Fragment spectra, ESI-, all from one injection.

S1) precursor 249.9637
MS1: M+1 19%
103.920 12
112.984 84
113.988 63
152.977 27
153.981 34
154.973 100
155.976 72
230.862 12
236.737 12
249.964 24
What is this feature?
Reads as inorganic or metal-containing ion. Confidence 0.80. Elutes at 32.7 min. CE 21.5.

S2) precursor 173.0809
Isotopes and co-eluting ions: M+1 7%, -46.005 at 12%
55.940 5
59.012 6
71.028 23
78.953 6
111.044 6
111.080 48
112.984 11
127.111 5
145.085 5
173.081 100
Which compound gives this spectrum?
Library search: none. No confident formula. Mass differences fit CO to 145.085. Elutes at 32.7 min. CE 21.5.

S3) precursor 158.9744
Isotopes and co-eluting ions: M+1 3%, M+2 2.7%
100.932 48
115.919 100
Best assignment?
Reads as inorganic or metal-containing ion. Confidence 0.80. Elutes at 32.6 min. CE 21.5.

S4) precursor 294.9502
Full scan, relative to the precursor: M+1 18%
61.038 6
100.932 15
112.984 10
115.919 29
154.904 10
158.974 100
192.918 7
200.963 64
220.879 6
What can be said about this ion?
Reads as inorganic or metal-containing ion. Confidence 0.80. Elutes at 32.7 min. CE 21.5.

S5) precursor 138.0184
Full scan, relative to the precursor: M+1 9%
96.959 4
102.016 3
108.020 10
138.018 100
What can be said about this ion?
Reads as inorganic or metal-containing ion. This scan alone may not settle the call. Confidence 0.78. Elutes at 32.6 min. CE 21.5.

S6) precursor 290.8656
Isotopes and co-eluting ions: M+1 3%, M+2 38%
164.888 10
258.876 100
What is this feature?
Reads as inorganic or metal-containing ion. This scan alone may not settle the call. Confidence 0.78. Elutes at 32.7 min. CE 21.5.

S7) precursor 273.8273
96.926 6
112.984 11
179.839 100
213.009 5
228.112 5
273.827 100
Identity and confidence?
Reads as inorganic or metal-containing ion. This scan alone may not settle the call. Confidence 0.78. Elutes at 32.7 min. CE 21.5.

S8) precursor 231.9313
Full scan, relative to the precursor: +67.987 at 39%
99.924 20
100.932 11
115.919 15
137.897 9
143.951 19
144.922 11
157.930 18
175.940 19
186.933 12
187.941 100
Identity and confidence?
Reads as inorganic or metal-containing ion. Confidence 0.80. Elutes at 32.7 min. CE 21.5.

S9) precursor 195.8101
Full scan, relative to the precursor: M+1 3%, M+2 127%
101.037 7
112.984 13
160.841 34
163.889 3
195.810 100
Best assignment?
Reads as inorganic or metal-containing ion. Confidence 0.80. Elutes at 32.6 min. CE 21.5.

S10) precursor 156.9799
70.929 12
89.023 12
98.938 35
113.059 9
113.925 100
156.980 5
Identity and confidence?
Reads as inorganic or metal-containing ion. Confidence 0.80. Elutes at 32.6 min. CE 21.5.

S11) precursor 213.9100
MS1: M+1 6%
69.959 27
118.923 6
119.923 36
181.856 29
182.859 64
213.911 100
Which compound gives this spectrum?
Reads as inorganic or metal-containing ion. Confidence 0.80. Elutes at 32.7 min. CE 21.5.

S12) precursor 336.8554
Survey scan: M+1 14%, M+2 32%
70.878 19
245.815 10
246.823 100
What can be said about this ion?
Reads as inorganic or metal-containing ion. Confidence 0.80. Elutes at 32.7 min. CE 21.5.

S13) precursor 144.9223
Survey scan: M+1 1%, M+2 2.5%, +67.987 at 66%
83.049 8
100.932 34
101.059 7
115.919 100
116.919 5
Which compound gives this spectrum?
Reads as inorganic or metal-containing ion. Confidence 0.80. Elutes at 32.7 min. CE 21.5.

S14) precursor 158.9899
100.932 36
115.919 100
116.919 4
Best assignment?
Reads as inorganic or metal-containing ion. Confidence 0.80. The spectrum may be mixed. Elutes at 32.7 min. CE 21.5.

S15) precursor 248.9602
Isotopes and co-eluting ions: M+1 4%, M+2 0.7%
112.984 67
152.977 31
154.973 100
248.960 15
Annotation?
Reads as inorganic or metal-containing ion. Confidence 0.80. Elutes at 32.6 min. CE 21.5.

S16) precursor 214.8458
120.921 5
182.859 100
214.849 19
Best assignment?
Reads as inorganic or metal-containing ion. Confidence 0.80. The spectrum may be mixed. Elutes at 32.6 min. CE 21.5.

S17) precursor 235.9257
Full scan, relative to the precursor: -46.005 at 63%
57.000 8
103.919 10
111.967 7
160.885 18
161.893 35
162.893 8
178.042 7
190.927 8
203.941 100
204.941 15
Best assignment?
Reads as inorganic or metal-containing ion. Confidence 0.80. Elutes at 32.6 min. CE 21.5.

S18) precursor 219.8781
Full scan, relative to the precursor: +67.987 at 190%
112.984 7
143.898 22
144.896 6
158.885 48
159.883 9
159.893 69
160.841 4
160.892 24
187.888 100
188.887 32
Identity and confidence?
Reads as inorganic or metal-containing ion. Confidence 0.80. Elutes at 32.6 min. CE 21.5.

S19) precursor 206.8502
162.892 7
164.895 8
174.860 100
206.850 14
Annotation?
Reads as inorganic or metal-containing ion. Confidence 0.80. Elutes at 32.6 min. CE 21.5.

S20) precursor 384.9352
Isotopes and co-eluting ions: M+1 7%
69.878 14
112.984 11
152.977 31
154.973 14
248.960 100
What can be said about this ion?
Reads as inorganic or metal-containing ion. Confidence 0.80. Elutes at 32.7 min. CE 21.5.

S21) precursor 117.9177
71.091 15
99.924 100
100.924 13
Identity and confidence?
Reads as inorganic or metal-containing ion. This scan alone may not settle the call. Confidence 0.78. The spectrum may be mixed. Elutes at 32.7 min. CE 21.5.

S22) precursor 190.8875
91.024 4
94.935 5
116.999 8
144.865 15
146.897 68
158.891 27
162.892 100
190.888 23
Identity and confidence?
Reads as inorganic or metal-containing ion. Confidence 0.80. The spectrum may be mixed. Elutes at 32.6 min. CE 21.5.

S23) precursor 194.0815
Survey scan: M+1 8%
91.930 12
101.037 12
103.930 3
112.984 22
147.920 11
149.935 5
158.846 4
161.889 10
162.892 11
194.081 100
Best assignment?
Reads as inorganic or metal-containing ion. This scan alone may not settle the call. Confidence 0.78. Elutes at 32.7 min. CE 21.5.

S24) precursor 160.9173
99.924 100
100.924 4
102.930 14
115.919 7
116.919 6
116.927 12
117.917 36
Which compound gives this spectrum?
Reads as inorganic or metal-containing ion. Confidence 0.80. The spectrum may be mixed. Elutes at 32.6 min. CE 21.5.

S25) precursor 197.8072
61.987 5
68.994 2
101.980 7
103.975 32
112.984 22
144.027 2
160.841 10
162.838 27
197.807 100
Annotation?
Reads as inorganic or metal-containing ion. Confidence 0.80. Elutes at 32.7 min. CE 21.5.

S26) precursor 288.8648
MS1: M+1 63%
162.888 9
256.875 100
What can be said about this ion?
Reads as inorganic or metal-containing ion. This scan alone may not settle the call. Confidence 0.78. Elutes at 32.7 min. CE 21.5.

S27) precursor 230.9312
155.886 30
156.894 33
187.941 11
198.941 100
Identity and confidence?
Reads as inorganic or metal-containing ion. Confidence 0.80. Elutes at 32.7 min. CE 21.5.

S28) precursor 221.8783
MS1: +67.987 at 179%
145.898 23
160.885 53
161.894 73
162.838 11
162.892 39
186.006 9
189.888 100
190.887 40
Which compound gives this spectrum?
Reads as inorganic or metal-containing ion. Confidence 0.80. Elutes at 32.7 min. CE 21.5.

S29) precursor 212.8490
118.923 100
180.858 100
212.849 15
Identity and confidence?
Reads as inorganic or metal-containing ion. Confidence 0.80. The spectrum may be mixed. Elutes at 32.7 min. CE 21.5.

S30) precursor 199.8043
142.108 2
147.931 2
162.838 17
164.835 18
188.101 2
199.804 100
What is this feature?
Reads as inorganic or metal-containing ion. Confidence 0.65. Elutes at 32.7 min. CE 21.5.

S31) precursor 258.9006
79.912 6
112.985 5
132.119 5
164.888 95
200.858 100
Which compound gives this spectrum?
Reads as inorganic or metal-containing ion. This scan alone may not settle the call. Confidence 0.78. The spectrum may be mixed. Elutes at 32.7 min. CE 21.5.

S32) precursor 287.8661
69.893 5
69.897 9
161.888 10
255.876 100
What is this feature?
Reads as inorganic or metal-containing ion. This scan alone may not settle the call. Confidence 0.78. Elutes at 32.7 min. CE 21.5.

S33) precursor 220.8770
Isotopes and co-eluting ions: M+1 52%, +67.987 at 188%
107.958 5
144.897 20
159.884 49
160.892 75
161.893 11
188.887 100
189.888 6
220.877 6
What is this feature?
Reads as inorganic or metal-containing ion. Confidence 0.80. Elutes at 32.6 min. CE 21.5.

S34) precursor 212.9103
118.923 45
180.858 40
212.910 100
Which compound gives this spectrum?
Reads as inorganic or metal-containing ion. Confidence 0.80. Elutes at 32.7 min. CE 21.5.

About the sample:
Species: Solanum lycopersicum
Mass spectrometer: Thermo Q Exactive Plus Orbitrap
Sample: material: roots; extract: isopropanol/chloroform/methanol lipid extraction; method: C30 reversed phase, negative mode; treatment: control (no waterlogging); strain: Moneymaker; chromatography: Reversed phase; Thermo Accucore C30 (150 x 2.1mm,2.6um)
Data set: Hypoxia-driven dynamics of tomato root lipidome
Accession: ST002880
